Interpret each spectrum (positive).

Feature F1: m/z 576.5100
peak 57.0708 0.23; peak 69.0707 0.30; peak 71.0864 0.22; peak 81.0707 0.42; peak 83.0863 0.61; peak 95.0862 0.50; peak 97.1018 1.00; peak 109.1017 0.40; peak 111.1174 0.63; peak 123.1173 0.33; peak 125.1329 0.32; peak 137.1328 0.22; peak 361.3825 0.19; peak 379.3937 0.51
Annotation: Best ion formula, uncertain: C37H67O4+. Observed at 23.9 min.

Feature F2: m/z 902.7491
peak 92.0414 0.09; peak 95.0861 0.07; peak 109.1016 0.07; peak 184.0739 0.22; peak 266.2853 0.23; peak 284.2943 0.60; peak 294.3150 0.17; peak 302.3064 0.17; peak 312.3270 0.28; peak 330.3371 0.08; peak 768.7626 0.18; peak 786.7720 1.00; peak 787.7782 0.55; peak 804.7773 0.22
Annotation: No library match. No formula scored well. Precursor loses H3PO4 to 804.7773. Small ions: 109.1016 C8H13+, 95.0861 C7H11+. Observed at 23.9 min.

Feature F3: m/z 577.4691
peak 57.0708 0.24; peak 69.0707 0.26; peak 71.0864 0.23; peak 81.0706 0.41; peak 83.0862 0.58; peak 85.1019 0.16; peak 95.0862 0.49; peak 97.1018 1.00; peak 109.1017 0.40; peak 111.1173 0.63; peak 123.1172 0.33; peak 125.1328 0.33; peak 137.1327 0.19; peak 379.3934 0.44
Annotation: [M+H]+ of C32H64O8; probably CC(O)CCCCCCCCCCCCCCCCCCCCCC(O)CCOC1OC(CO)C(O)C(O)C1O or a near isomer. Class: Fatty Acyls. Confidence 0.88. Observed at 23.9 min.
Fragment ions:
- m/z 379.3934 C26H51O+
- m/z 137.1327 C10H17+
- m/z 125.1328 C9H17+
- m/z 123.1172 C9H15+
- m/z 111.1173 C8H15+
- m/z 109.1017 C8H13+
- m/z 97.1018 C7H13+
- m/z 95.0862 C7H11+
- m/z 85.1019 C6H13+
- m/z 83.0862 C6H11+
- m/z 81.0706 C6H9+
- m/z 71.0864 C5H11+
- m/z 69.0707 C5H9+
- m/z 57.0708 C4H9+
Candidates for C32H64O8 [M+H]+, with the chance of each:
- CC(O)CCCCCCCCCCCCCCCCCCCCCC(O)CCOC1OC(CO)C(O)C(O)C1O: 0.39
- none of these: 0.61

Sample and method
Sample origin: Nostoc punctiforme
Acquired on: Q Exactive
Preparation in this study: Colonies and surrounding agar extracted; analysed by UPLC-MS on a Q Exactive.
Genotype: pks2 knockout
Extract: colony and surrounding agar
Strain: ATCC 29133 (PCC 73102)
Study: Nostoc punctiforme ATCC 29133
Accession: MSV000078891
